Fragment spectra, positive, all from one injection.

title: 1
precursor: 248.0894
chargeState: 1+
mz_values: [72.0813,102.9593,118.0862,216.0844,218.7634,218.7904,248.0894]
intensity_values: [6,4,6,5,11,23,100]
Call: The ion is C8H19KNO5+. Another ion of the same compound would help confirm this. tR 0.6 min.

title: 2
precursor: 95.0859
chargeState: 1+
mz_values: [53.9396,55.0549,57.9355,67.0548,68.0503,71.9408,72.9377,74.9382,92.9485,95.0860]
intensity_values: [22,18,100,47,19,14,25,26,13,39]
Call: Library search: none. No formula scored well. Losses from the precursor: C2H4 to 67.0548. tR 0.3 min.

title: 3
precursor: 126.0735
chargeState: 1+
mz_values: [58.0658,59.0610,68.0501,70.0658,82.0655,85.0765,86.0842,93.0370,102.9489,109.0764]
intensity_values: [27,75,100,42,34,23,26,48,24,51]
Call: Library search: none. No formula scored well. tR 0.3 min.

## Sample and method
Sample origin: Synechococcus elongatus
Acquired on: Q Exactive HF
Preparation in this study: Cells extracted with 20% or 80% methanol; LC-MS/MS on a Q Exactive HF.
Run details: extract: 20% methanol; genotype: cutA deletion; strain: PCC 7942
Project: Native metabolomics with CutA (E.coli) and cell extracts
